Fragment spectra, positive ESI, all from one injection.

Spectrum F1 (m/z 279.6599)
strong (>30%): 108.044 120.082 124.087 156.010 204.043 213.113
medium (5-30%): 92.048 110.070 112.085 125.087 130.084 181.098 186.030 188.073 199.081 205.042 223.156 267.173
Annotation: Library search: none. No formula scored well. Retention 2.9 min.

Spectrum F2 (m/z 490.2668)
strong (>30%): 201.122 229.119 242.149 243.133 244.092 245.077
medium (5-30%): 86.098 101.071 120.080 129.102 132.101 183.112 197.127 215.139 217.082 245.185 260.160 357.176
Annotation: Ion formula probably C21H38N5O8+. What was isolated is the M+2 isotope of that ion. Retention 3.5 min.

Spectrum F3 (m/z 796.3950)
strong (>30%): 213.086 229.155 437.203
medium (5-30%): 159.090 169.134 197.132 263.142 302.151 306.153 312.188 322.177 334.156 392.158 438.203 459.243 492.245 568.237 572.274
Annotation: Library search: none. No formula scored well. Low-mass fragments fit 169.134 C9H17N2O+. Retention 4.5 min.

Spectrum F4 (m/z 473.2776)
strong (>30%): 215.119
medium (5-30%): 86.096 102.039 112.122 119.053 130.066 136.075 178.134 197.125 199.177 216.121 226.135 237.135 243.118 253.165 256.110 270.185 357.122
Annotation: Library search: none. No formula scored well. Low-mass fragments fit 136.075 C8H10NO+, 86.096 C5H12N+. Commonly read as 86.096 (leucine or isoleucine immonium), though other structures fit. Retention 4.5 min.

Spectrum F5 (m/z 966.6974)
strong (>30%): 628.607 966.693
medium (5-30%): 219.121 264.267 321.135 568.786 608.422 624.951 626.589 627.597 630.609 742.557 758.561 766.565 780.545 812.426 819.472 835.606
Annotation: Ion formula probably C51H101NO13P+. This scan alone may not settle the call. Retention 7.5 min.

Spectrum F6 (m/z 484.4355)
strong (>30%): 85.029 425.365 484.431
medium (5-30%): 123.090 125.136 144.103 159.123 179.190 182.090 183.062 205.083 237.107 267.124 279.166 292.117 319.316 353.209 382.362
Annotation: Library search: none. No formula scored well. Low-mass fragments fit 159.123 C6H15N4O+, 85.029 C4H5O2+. Retention 11.1 min.

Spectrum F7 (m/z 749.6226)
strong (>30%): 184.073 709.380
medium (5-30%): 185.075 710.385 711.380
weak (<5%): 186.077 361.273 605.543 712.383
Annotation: A weak lead: PC O-34:0, C42H86NO7P, [M+H]+. What was isolated is the M+1 isotope of that ion. Retention 11.7 min.

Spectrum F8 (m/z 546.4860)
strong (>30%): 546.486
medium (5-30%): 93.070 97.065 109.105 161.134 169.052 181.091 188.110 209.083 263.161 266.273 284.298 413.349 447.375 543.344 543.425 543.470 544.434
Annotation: Ion formula probably C33H65NNaO3+. Another ion of the same compound would help confirm this. Retention 12.0 min.

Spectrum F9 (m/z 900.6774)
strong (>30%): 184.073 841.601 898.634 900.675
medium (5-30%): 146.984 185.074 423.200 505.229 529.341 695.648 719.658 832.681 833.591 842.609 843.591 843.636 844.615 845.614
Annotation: Ion formula probably C52H96NNaO7P+. Another ion of the same compound would help confirm this. Retention 12.2 min.

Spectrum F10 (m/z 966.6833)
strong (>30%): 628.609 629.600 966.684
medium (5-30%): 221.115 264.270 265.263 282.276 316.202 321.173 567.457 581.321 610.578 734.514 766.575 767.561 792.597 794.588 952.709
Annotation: Ion formula probably C54H96NO13+. This scan alone may not settle the call. Retention 12.2 min.

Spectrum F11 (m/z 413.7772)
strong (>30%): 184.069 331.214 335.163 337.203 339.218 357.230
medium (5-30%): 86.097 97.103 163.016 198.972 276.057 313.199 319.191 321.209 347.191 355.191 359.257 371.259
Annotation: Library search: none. No formula scored well. Low-mass fragments fit 86.097 C5H12N+. Commonly read as 86.097 (leucine or isoleucine immonium), though other structures fit. Retention 13.4 min.

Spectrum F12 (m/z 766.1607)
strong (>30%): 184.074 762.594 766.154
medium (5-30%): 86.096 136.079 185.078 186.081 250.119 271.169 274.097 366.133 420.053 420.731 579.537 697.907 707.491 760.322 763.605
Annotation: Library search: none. No formula scored well. Low-mass fragments fit 86.096 C5H12N+. Retention 13.5 min.

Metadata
Organism or sample type: Homo sapiens
Instrument: maXis
Preparation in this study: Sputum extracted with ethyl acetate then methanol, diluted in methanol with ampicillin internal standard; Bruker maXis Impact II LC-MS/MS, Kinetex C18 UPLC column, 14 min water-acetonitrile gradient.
Clinical group: cystic fibrosis
Material: sputum
Extract: ethyl acetate and methanol
Method: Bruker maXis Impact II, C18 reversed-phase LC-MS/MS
Title: Longitudinal CF Sputum Samples
Keywords: Cystic Fibrosis
Repository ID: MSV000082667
